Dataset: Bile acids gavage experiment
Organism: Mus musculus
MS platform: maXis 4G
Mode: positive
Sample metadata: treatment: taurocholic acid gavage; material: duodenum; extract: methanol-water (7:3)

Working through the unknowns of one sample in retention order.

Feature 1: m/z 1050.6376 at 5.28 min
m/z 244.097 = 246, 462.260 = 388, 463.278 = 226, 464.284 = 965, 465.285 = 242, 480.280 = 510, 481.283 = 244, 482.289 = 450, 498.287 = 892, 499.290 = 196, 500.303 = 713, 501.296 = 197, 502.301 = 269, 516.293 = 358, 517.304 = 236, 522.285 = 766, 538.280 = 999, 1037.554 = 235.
No confident match or formula.

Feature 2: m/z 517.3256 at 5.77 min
m/z 119.087 = 154, 126.024 = 309 C5H6N2S+•, 175.110 = 147, 175.148 = 188 C13H19+, 185.134 = 178, 201.163 = 220, 208.065 = 419 C7H14NO4S+, 211.146 = 133, 213.160 = 271 C11H21N2O2+, 215.178 = 271, 227.144 = 275 C16H19O+, 321.261 = 156 C21H37S+, 337.248 = 303 C19H33N2O3+, 338.253 = 122, 339.263 = 204, 462.265 = 347, 464.281 = 999 C26H42NO4S+ (2 H2O + NH3 lost), 465.282 = 206.
Likely Taurodeoxycholic acid, CC(CCC(=O)NCCS(=O)(=O)O)C1CCC2C3CCC4CC(O)CCC4(C)C3CC(O)C12C or a close isomer (C26H45NO6S, [M+NH4]+). (p = 0.80).
Ranked candidates for C26H45NO6S [M+NH4]+: Taurodeoxycholic acid, CC(CCC(=O)NCCS(=O)(=O)O)C1CCC2C3CCC4CC(O)CCC4(C)C3CC(O)C12C 0.27; CC(CCC(=O)NCCS(=O)(=O)O)C1CCC2C3C(O)CC4CCCCC4(C)C3CC(O)C12C 0.05; CC(CCC(=O)NCCS(=O)(=O)O)C1CCC2C1C(C)CC1C2C(O)CC2CC(O)CCC21C 0.04; something else 0.64

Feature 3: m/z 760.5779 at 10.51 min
m/z 158.968 = 67, 184.073 = 999 C5H15NO4P+, 185.071 = 52, 224.880 = 60, 226.950 = 92, 249.117 = 52, 251.129 = 59 C14H19O4+, 311.141 = 95 C16H24O4P+, 337.163 = 52, 387.136 = 59, 416.882 = 53, 420.876 = 92, 430.925 = 56, 476.345 = 55, 482.261 = 74, 491.970 = 55, 559.513 = 78, 758.571 = 167.
C42H83NO8P+; most likely C42H82NO8P as [M+H]+. No structure assigned. Class: Glycerophospholipids. (p = 0.76)
